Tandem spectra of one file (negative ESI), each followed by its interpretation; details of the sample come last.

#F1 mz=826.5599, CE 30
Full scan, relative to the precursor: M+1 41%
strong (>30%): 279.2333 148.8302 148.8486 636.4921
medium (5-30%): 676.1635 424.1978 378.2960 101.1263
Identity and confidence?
A weak lead: PC 36:4, C44H80NO8P, [M+HCOO]-. Some main peaks are unassigned, so the spectrum may be mixed. Retention 14.4 min.

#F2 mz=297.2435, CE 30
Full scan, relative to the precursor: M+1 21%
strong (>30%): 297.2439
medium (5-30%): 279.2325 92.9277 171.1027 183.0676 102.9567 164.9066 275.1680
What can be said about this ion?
Ion formula probably C18H33O3-. Retention 14.5 min.

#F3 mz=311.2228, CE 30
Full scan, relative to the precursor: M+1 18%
strong (>30%): 171.1023 [C9H15O3-] 311.2229 [precursor] 293.2120 [C18H29O3- loss of H2O] 174.9553 211.1337 [C12H19O3-] 146.9607 188.0751
medium (5-30%): 82.8905 149.0962 [C10H13O-] 197.1182 [C11H17O3-]
Best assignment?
Ion formula probably C18H31O4-. Retention 14.5 min.

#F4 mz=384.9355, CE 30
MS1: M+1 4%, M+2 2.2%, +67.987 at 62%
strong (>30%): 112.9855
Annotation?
Likely inorganic or metal-containing ion. Retention 14.5 min.

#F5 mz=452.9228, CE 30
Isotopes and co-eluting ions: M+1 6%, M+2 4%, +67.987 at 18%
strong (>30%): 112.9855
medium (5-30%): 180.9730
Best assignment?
Likely inorganic or metal-containing ion. Retention 14.5 min.

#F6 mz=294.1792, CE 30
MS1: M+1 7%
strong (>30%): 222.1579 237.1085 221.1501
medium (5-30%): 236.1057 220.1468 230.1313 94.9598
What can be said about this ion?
Composition C17H25O4-; not identified further. What was isolated is the M+1 isotope of that ion. Retention 14.5 min.

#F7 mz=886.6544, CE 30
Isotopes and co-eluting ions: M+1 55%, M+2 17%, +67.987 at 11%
strong (>30%): 279.2328 [C18H31O2-] 339.3267 [C22H43O2-]
medium (5-30%): 408.4575 [C28H58N-] 400.9212 673.5312 [C41H71NO6-•] 137.1101 594.0186 421.4879 82.0048 257.8688
Best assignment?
Likely the lipid PC 40:2 (C48H92NO8P, [M+HCOO]-). Retention 14.5 min.

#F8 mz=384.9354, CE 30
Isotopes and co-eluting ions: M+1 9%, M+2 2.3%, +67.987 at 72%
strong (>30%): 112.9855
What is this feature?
Likely inorganic or metal-containing ion. Retention 14.5 min.

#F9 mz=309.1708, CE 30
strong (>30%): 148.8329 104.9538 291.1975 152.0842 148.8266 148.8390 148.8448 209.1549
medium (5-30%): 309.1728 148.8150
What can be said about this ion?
Ion formula probably C17H25O5-. The call may need more than this one scan. Some main peaks are unassigned, so the spectrum may be mixed. The spectrum may be mixed. Retention 14.5 min.

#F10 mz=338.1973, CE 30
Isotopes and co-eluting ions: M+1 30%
strong (>30%): 221.1548 [C14H21O2-] 235.1215 [C13H17NO3-•] 80.1105 280.0200 287.3328 179.0757 199.8167
medium (5-30%): 94.9026
What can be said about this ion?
Ion formula probably C18H28NO5-. A better scan would help confirm this. Retention 14.5 min.

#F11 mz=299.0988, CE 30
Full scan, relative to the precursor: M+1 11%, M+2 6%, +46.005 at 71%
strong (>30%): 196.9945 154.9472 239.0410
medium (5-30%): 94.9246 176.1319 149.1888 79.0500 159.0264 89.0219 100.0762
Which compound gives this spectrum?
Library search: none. Ranked ion formulas (unconfirmed): C14H20ClN2OS-, score 0.45. Retention 14.5 min.

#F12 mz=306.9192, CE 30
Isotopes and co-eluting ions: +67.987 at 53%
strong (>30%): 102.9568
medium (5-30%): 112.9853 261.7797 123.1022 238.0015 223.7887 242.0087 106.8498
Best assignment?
Likely inorganic or metal-containing ion. Retention 14.5 min.

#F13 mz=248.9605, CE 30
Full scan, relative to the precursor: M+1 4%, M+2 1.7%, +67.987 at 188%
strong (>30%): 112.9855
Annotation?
Likely inorganic or metal-containing ion. A better scan would help confirm this. Retention 14.5 min.

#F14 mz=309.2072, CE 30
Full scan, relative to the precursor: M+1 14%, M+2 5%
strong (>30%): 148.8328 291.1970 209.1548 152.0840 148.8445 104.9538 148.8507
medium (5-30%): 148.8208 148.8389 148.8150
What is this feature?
Composition C18H29O4-; not identified further. Some main peaks are unassigned, so the spectrum may be mixed. Retention 14.5 min.

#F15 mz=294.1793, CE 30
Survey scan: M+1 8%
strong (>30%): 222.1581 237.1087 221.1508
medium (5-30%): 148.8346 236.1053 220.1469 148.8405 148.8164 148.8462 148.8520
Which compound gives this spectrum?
Composition C17H25O4-; not identified further. What was isolated is the M+1 isotope of that ion. Retention 14.4 min.

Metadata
Sample origin: Helicoverpa armigera
Acquired on: Thermo Fusion Tribrid Orbitrap
Material: whole larvae
Medium: artificial diet
Time: mid response (12-24 h)
Method: negative mode
Treatment: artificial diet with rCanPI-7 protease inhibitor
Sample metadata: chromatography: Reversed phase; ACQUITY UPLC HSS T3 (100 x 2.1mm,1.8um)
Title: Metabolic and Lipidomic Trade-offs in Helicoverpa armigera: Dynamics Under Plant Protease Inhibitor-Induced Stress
